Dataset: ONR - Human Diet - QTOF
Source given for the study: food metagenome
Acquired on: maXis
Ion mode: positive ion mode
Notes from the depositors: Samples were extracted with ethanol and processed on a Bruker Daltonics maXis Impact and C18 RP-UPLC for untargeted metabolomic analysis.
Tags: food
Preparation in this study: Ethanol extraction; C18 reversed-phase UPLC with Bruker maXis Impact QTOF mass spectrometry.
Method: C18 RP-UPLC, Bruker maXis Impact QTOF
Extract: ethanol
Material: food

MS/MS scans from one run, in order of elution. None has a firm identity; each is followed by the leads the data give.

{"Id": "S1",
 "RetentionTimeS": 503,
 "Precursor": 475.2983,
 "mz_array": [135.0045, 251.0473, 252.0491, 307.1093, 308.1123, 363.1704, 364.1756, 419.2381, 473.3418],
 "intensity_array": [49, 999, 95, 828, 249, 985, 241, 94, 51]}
Best ion formula, uncertain: C28H44O4P+. This scan alone may not settle the call. Estimated probability 0.72.
Peak assignments: 307.1093 C16H20O4P+; 251.0473 C12H12O4P+
Structure candidates for C28H43O4P [M+H]+, most likely first: bis(2,4-ditert-butylphenyl) hydrogen phosphate, CC(C)(C)c1ccc(OP(=O)(O)Oc2ccc(C(C)(C)C)cc2C(C)(C)C)c(C(C)(C)C)c1, p=34%; none of these, p=66%

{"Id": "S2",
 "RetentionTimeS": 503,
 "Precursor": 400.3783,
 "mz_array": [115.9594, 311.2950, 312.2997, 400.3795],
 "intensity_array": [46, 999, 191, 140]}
Best ion formula, uncertain: C24H50NO3+. Estimated probability 0.90.
Peak assignments: 400.3795 C24H50NO3+ (precursor); 311.2950 C20H39O2+ loss of C4H11NO
Structure candidates for C24H50NO3 [M]+, most likely first: 2-hydroxyethyl-dimethyl-(2-octadecanoyloxyethyl)azanium, CCCCCCCCCCCCCCCCCC(=O)OCC[N+](C)(C)CCO, p=42%; none of these, p=58%

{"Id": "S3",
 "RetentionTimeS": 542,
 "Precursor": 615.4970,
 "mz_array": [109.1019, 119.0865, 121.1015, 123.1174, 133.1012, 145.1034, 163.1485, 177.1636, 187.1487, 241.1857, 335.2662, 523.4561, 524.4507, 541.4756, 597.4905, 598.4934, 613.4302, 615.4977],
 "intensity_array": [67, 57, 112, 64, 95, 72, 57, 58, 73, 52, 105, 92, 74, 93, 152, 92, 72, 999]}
Best ion formula, uncertain: C39H67O5+. This scan alone may not settle the call.

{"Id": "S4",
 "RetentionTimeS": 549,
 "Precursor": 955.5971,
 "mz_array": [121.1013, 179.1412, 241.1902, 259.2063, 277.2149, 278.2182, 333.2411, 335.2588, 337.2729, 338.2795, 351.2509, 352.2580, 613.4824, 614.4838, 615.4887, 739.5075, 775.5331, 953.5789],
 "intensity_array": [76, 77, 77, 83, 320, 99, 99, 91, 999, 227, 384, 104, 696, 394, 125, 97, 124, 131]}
Mass differences fit C6H12O6 to 775.5331. Fragments with one fitting formula: 121.1013 C9H13+.

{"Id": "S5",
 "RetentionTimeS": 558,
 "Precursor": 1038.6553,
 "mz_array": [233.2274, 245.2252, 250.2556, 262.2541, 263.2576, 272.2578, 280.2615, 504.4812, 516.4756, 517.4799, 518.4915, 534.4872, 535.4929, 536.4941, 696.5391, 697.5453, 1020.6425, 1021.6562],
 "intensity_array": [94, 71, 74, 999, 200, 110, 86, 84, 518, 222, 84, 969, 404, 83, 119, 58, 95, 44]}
Likely formula C52H95NO19 ([M+H]+, ion C52H96NO19+).

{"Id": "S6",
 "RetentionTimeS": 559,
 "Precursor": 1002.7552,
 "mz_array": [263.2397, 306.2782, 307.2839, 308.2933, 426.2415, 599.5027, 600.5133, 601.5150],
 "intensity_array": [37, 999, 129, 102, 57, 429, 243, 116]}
Likely formula C59H104NO9P ([M+H]+, ion C59H105NO9P+). Likely class: Glycerophospholipids. Estimated probability 0.94.
Peak assignments: 599.5027 C39H67O4+; 306.2782 C20H36NO+
Structure candidates for C59H104NO9P [M+H]+, most likely first: CCCCCC=CCC=CCCCCCCCC(=O)NCCOP(=O)(O)OCC(COC(=O)CCCCCCCC=CCC=CCCCCC)OC(=O)CCCCCCCC=CCC=CCCCCC, p=30%; CCCC=CCC=CCCCCCCCC(=O)OCC(COP(=O)(O)OCCNC(=O)CCCCCCCC=CCC=CCCCCC)OC(=O)CCCCCCCCCC=CCC=CCCCCC, p=6%; none of these, p=64%

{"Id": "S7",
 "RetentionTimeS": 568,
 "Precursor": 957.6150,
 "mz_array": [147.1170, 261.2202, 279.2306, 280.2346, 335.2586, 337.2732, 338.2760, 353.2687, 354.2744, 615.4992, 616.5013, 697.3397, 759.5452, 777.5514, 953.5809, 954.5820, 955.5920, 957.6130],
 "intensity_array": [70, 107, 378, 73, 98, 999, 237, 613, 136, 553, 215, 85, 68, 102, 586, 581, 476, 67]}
Mass differences fit C6H12O6 to 777.5514. Fragments with one fitting formula: 147.1170 C11H15+.

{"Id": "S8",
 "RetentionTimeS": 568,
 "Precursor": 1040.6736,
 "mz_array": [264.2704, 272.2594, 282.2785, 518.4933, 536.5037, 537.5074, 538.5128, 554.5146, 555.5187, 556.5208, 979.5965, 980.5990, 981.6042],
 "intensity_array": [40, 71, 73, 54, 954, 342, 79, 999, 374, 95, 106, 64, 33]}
Best ion formula, uncertain: C52H98NO19+. Much of the strong signal is not assigned to this ion.
